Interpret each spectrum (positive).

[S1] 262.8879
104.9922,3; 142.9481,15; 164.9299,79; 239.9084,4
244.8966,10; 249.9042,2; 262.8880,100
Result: Reads as inorganic or metal-containing ion. Observed at 201 s.

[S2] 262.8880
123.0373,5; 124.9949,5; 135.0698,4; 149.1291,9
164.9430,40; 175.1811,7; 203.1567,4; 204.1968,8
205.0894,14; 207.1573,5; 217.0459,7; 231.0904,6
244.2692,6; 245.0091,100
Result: Reads as inorganic or metal-containing ion. This scan alone may not settle the call. Observed at 257 s.

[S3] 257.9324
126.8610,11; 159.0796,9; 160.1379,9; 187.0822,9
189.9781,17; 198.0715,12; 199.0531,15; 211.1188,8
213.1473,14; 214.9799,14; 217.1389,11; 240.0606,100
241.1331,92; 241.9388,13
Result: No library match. Formula: undetermined. Observed at 1151 s.

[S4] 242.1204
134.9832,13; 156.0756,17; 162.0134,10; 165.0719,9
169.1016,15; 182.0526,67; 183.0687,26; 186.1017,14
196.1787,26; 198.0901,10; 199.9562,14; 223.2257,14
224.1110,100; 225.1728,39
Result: Ion formula probably C12H20NO2S+. Much of the strong signal is not assigned to this ion. Observed at 1162 s.

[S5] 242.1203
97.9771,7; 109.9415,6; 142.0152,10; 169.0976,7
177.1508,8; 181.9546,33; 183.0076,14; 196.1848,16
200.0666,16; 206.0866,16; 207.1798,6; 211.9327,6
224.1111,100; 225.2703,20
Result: Ion formula probably C12H20NO2S+. Much of the strong signal is not assigned to this ion. Observed at 1253 s.

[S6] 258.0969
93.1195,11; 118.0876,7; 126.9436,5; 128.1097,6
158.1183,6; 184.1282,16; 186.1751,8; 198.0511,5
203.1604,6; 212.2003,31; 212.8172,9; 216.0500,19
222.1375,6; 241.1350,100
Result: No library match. Formula: undetermined. Precursor loses C3H6 to 216.0500. By mass alone: 158.1183 C8H16NO2+. Observed at 1256 s.

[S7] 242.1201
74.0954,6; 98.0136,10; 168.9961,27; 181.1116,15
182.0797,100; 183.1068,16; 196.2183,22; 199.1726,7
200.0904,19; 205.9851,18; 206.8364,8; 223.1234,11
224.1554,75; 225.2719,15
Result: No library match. Formula: undetermined. By mass alone: 74.0954 C4H12N+. Observed at 1529 s.

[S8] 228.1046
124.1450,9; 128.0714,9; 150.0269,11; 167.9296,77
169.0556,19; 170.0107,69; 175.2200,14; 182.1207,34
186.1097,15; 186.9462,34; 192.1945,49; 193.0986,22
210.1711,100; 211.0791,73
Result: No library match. Formula: undetermined. Precursor loses NH3 to 211.0791. By mass alone: 128.0714 C6H10NO2+. Observed at 1594 s.

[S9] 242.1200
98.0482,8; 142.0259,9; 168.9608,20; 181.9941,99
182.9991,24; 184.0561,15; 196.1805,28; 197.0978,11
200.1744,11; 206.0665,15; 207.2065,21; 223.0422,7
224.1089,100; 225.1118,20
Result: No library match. Formula: undetermined. Precursor loses H2O to 224.1089, CH3NO to 197.0978. Observed at 1600 s.

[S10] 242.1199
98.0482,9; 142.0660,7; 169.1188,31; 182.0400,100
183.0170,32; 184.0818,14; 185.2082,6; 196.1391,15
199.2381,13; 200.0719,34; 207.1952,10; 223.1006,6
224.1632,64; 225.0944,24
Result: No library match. Formula: undetermined. Precursor loses NH3 to 225.0944. By mass alone: 142.0660 C10H8N+. Observed at 1637 s.

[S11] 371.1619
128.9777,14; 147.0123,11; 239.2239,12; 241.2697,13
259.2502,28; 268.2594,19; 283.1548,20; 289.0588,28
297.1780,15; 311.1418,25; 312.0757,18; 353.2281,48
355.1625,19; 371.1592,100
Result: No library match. Formula: undetermined. Precursor loses C2H4O2 to 311.1418. Observed at 1810 s.

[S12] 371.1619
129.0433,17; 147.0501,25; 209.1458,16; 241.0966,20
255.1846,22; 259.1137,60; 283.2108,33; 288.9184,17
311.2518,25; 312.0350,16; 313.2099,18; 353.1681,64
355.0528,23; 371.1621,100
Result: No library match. Formula: undetermined. Observed at 1957 s.

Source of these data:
Mass spectrometer: LTQ Velos ETD
Method: LC-MS/MS lipidomics positive mode
Run type: blank
Project: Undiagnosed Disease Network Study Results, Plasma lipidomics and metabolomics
